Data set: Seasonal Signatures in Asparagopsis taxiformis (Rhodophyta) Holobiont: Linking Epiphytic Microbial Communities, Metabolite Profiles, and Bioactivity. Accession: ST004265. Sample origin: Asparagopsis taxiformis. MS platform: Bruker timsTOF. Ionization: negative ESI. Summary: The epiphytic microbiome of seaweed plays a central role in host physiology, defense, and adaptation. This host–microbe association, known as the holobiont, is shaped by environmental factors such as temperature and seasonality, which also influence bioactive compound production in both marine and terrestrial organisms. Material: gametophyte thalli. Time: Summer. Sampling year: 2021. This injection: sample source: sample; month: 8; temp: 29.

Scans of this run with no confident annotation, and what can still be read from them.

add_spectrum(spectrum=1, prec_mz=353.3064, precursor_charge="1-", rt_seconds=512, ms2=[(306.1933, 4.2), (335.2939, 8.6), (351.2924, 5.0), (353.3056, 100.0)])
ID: Ion formula C22H41O3-; adduct and structure open. This scan alone may not settle the call.

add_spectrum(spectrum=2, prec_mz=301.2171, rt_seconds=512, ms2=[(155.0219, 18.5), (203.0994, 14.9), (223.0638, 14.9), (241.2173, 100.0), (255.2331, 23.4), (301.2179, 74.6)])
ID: Tentative composition C20H29O2-.

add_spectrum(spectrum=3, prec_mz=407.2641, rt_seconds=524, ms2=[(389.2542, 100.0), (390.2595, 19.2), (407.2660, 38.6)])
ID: Tentative composition C20H39O8-. This scan alone may not settle the call.
Assigned peaks: 389.2542: C20H37O7- loss of H2O; 407.2660: C20H39O8- precursor

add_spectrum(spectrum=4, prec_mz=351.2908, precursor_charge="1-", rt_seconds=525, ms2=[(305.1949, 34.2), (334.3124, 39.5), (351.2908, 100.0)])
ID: Tentative composition C22H39O3-. This scan alone may not settle the call.

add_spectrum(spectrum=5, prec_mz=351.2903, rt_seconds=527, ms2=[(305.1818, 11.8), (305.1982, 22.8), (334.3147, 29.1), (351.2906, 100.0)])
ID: Tentative composition C22H39O3-. This scan alone may not settle the call.

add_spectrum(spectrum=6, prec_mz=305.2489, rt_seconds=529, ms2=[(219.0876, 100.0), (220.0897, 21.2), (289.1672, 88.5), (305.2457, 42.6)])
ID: Tentative composition C20H33O2-. This scan alone may not settle the call. Some main peaks are unassigned, so the spectrum may be mixed. The spectrum may be mixed.

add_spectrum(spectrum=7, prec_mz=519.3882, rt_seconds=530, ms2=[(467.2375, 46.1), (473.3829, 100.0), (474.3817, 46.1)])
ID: Tentative composition C28H55O8-. This scan alone may not settle the call.

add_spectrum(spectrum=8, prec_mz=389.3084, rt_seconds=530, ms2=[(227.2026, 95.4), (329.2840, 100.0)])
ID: Tentative composition C25H41O3-.
Assigned peaks: 227.2026: C14H27O2-; 329.2840: C23H37O- loss of C2H4O2

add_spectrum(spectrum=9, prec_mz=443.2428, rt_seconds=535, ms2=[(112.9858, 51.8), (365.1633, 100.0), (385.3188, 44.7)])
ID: Ion formula C26H35O6-; adduct and structure open. This scan alone may not settle the call. Some main peaks are unassigned, so the spectrum may be mixed.

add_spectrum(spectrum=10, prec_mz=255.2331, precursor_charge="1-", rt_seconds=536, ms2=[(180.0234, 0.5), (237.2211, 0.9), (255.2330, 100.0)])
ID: Ion formula C16H31O2-; adduct and structure open. This scan alone may not settle the call.

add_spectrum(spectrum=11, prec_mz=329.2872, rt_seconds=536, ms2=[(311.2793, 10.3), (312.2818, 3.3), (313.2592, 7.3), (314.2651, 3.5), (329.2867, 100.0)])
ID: Tentative composition C20H41OS-. This scan alone may not settle the call.

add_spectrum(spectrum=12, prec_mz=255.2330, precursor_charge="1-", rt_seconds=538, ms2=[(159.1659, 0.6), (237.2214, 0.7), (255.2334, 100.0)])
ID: Ion formula C16H31O2-; adduct and structure open. This scan alone may not settle the call.

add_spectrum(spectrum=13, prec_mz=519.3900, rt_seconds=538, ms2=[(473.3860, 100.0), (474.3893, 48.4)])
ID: Tentative composition C28H55O8-.
Assigned peaks: 473.3860: C27H53O6- loss of CH2O2

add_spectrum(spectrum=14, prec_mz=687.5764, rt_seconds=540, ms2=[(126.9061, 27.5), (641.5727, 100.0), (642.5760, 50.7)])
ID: Tentative composition C40H79O8-. This scan alone may not settle the call.
Assigned peaks: 641.5727: C39H77O6- loss of CH2O2

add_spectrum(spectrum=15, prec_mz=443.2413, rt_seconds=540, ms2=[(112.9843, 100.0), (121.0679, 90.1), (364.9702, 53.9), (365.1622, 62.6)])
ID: Tentative composition C20H40ClO8-. Another ion of the same compound would help confirm this. Some main peaks are unassigned, so the spectrum may be mixed.

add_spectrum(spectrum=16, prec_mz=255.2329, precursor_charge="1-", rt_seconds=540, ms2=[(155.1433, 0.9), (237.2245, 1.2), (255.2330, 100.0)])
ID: Ion formula C16H31O2-; adduct and structure open. This scan alone may not settle the call.

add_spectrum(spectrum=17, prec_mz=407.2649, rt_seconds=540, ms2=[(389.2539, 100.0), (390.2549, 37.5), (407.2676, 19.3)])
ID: Ion formula C20H39O8-; adduct and structure open. This scan alone may not settle the call.
Assigned peaks: 389.2539: C20H37O7- loss of H2O; 407.2676: C20H39O8- precursor

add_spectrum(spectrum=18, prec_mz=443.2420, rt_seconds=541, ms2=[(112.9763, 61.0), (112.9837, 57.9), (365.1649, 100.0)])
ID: Ion formula C26H35O6-; adduct and structure open. This scan alone may not settle the call. Some main peaks are unassigned, so the spectrum may be mixed.

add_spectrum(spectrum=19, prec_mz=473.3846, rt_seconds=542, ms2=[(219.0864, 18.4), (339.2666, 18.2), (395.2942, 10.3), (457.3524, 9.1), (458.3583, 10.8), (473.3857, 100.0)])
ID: Tentative composition C27H53O6-. Another ion of the same compound would help confirm this.

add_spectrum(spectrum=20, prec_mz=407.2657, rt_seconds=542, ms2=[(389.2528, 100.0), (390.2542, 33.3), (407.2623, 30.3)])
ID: Ion formula C20H39O8-; adduct and structure open. This scan alone may not settle the call.

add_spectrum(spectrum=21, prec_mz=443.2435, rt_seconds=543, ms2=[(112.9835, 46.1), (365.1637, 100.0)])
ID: Ion formula C26H35O6-; adduct and structure open. This scan alone may not settle the call. Some main peaks are unassigned, so the spectrum may be mixed.

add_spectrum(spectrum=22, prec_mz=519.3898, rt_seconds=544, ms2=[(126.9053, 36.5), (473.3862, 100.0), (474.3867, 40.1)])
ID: Ion formula C28H55O8-; adduct and structure open. This scan alone may not settle the call.
Assigned peaks: 473.3862: C27H53O6- loss of CH2O2

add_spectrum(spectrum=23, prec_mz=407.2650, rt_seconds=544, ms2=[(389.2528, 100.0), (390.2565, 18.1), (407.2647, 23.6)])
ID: Ion formula C20H39O8-; adduct and structure open. This scan alone may not settle the call.

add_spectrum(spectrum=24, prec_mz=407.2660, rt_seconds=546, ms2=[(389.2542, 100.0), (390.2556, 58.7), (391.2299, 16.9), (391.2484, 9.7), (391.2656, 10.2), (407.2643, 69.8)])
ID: Ion formula C20H39O8-; adduct and structure open. This scan alone may not settle the call.
Assigned peaks: 389.2542: C20H37O7- loss of H2O; 407.2643: C20H39O8- precursor

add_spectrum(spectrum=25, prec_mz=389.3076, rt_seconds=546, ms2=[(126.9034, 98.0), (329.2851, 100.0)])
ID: Ion formula C25H41O3-; adduct and structure open. This scan alone may not settle the call.
Assigned peaks: 329.2851: C23H37O- loss of C2H4O2
Chance of each structure for C23H38O [M+CH3COO]-: 3-heptadec-7-enylphenol, CCCCCCCCCC=CCCCCCCc1cccc(O)c1, p=0.16; other, p=0.84

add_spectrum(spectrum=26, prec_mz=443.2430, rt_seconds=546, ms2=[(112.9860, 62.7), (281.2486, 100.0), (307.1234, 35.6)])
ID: Ion formula C26H35O6-; adduct and structure open. This scan alone may not settle the call.

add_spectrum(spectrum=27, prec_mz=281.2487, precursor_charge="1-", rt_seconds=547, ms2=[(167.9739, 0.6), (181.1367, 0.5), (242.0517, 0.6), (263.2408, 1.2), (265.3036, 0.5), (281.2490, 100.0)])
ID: Ion formula C18H33O2-; adduct and structure open. This scan alone may not settle the call.

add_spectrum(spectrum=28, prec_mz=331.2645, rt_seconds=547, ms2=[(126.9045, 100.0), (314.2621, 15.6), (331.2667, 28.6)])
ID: Ion formula C22H35O2-; adduct and structure open. This scan alone may not settle the call.

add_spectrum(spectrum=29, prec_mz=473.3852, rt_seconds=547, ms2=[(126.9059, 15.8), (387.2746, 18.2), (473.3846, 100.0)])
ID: Tentative composition C27H53O6-. Another ion of the same compound would help confirm this.
Assigned peaks: 387.2746: C21H39O6- loss of C6H14; 473.3846: C27H53O6- precursor

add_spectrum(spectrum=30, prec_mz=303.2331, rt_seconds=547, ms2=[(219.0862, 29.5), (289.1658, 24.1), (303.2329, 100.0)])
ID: Tentative composition C20H31O2-.

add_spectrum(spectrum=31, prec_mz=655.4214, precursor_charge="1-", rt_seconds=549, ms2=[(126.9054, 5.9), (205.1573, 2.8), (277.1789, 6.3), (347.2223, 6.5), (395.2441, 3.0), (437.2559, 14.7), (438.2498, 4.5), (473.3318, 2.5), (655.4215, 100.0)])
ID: Ion C39H59O8-, likely [M-H]- of C39H60O8; structure open.
Assigned peaks: 347.2223: C21H31O4-; 395.2441: C22H35O6-; 437.2559: C24H37O7-; 655.4215: C39H59O8- precursor
Chance of each structure for C39H60O8 [M-H]-: CC(C)(C)c1cc(CCC(=O)OCC(CO)(CO)COC(=O)CCc2cc(C(C)(C)C)c(O)c(C(C)(C)C)c2)cc(C(C)(C)C)c1O, p=0.46; CC(COCOC(=O)CCc1cc(C(C)(C)C)c(O)c(C(C)(C)C)c1)OCOC(=O)CCc1cc(C(C)(C)C)c(O)c(C(C)(C)C)c1, p=0.05; CC(C)(C)c1cc(CCC(=O)OCC(C)(COC(=O)CCc2cc(C(C)(C)C)c(O)c(C(C)(C)C)c2)C(O)O)cc(C(C)(C)C)c1O, p=0.05; CC(C)(C)c1cc(CCC(=O)OCOCCCOCOC(=O)CCc2cc(C(C)(C)C)c(O)c(C(C)(C)C)c2)cc(C(C)(C)C)c1O, p=0.04; other, p=0.40

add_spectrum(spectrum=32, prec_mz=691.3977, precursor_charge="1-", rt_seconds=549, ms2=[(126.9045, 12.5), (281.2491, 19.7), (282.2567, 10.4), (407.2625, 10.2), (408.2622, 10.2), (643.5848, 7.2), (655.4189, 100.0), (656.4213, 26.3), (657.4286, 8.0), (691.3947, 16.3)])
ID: Tentative composition C39H60ClO8-. Another ion of the same compound would help confirm this.

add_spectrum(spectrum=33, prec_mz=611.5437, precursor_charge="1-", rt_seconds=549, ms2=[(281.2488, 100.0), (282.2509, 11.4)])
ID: Ranked ion formulas (unconfirmed): C41H71O3- (58% of fragment height).

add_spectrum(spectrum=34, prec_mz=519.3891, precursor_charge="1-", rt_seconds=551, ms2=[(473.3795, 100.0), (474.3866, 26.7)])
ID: Ion formula C28H55O8-; adduct and structure open. This scan alone may not settle the call.
